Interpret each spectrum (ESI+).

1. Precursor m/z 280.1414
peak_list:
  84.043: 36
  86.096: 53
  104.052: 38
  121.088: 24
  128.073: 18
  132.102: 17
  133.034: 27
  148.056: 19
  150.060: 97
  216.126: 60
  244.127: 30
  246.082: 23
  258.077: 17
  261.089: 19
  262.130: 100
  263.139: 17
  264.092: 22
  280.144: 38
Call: Best ion formula, uncertain: C11H22NO7+. This scan alone may not settle the call. Observed at 0.5 min.

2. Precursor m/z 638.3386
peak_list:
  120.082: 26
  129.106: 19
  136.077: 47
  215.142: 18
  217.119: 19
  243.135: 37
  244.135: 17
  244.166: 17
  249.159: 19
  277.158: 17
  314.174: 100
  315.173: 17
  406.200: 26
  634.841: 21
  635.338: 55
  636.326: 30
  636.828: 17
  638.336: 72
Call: By mass alone: 120.082 C8H10N+. Commonly read as 120.082 (phenylalanine immonium), though other structures fit. Observed at 2.8 min.

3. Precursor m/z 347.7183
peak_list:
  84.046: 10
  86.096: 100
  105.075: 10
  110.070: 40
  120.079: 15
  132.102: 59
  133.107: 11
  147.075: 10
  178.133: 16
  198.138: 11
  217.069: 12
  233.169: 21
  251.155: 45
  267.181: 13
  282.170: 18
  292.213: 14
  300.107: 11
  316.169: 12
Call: By mass alone: 86.096 C5H12N+, 84.046 C4H6NO+. Commonly read as 86.096 (leucine or isoleucine immonium), though other structures fit. Observed at 3.2 min.

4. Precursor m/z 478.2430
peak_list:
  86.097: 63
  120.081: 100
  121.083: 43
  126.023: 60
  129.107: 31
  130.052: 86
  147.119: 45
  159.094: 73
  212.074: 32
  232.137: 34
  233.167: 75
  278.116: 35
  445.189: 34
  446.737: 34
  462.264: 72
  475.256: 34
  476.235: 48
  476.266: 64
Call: By mass alone: 147.119 C11H15+, 86.097 C5H12N+. Commonly read as 86.097 (leucine or isoleucine immonium), though other structures fit. Observed at 3.8 min.

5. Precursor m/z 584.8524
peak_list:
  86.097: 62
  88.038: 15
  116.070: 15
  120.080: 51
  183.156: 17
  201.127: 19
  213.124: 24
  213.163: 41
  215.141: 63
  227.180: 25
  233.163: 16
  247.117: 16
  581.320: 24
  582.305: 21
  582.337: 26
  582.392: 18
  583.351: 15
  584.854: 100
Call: By mass alone: 86.097 C5H12N+. Commonly read as 86.097 (leucine or isoleucine immonium), though other structures fit. Observed at 4.0 min.

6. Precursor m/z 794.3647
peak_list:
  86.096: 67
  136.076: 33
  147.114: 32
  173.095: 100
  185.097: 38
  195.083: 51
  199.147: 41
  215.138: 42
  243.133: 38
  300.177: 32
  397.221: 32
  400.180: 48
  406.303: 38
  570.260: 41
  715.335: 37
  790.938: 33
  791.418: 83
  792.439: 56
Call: By mass alone: 86.096 C5H12N+. Commonly read as 86.096 (leucine or isoleucine immonium), though other structures fit. Observed at 4.0 min.

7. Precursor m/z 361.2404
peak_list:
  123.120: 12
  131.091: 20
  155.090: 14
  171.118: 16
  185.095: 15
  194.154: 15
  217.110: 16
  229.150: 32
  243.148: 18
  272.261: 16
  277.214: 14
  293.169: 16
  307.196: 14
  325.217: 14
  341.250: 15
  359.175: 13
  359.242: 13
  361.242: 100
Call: Best ion formula, uncertain: C22H33O4+. This scan alone may not settle the call. Some main peaks are unassigned, so the spectrum may be mixed. Observed at 4.2 min.

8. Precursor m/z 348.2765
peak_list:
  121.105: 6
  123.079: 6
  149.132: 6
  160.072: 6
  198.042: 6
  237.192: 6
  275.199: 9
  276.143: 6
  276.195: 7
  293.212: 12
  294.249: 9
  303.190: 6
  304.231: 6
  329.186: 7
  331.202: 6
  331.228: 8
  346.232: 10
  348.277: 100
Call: Best ion formula, uncertain: C18H38NO5+. This scan alone may not settle the call. Observed at 4.7 min.

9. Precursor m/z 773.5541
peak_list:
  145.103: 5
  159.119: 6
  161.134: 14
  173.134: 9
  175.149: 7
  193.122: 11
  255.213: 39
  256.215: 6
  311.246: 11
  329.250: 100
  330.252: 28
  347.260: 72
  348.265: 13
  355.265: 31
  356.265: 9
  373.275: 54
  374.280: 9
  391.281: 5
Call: By mass alone: 173.134 C13H17+, 161.134 C12H17+, 159.119 C12H15+, 145.103 C11H13+. Observed at 5.2 min.

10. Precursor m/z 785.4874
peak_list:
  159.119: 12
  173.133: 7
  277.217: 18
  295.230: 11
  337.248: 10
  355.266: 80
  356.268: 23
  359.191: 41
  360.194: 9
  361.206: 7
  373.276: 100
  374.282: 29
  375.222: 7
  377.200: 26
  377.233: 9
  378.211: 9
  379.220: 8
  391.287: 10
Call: By mass alone: 173.133 C13H17+. Observed at 5.2 min.

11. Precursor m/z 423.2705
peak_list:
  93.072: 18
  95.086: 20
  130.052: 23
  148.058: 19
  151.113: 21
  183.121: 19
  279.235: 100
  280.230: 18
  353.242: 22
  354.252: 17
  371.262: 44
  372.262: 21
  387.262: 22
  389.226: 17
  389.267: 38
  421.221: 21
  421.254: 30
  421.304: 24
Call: By mass alone: 95.086 C7H11+, 93.072 C7H9+. Observed at 6.1 min.

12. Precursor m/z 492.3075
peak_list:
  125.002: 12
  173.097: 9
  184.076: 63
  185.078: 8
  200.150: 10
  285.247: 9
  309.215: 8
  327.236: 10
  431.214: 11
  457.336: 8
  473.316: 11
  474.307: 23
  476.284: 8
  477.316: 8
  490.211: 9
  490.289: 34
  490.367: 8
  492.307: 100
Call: Tentatively the lipid LPC 16:2 (C24H46NO7P, [M+H]+). Observed at 6.6 min.

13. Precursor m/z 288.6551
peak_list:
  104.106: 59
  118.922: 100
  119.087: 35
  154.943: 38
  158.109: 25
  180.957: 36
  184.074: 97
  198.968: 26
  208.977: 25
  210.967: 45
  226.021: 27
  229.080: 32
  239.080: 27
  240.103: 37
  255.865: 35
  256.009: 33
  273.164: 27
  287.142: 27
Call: Not annotated. Observed at 7.3 min.

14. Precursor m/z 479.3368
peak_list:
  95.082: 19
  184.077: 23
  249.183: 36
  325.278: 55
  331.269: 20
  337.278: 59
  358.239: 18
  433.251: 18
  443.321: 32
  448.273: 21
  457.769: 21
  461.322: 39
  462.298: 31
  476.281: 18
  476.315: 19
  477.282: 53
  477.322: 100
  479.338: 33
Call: Best ion formula, uncertain: C28H47O6+. Observed at 7.5 min.

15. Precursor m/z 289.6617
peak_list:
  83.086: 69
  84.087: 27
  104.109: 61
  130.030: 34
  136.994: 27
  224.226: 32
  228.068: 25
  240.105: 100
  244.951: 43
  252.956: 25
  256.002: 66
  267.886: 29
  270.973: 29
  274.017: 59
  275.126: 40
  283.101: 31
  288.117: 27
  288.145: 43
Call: By mass alone: 83.086 C6H11+. Observed at 7.8 min.

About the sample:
Organism: Mus musculus
Mass spectrometer: maXis
Genotype: Cd8a knockout
Antibiotics: none
Time: 11 months
Health: obese, CD8KO
Treatment: high-fat diet
Method: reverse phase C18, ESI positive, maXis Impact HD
Extract: ethanol-water (9:1)
Material: feces
Strain: C57Bl/6
Data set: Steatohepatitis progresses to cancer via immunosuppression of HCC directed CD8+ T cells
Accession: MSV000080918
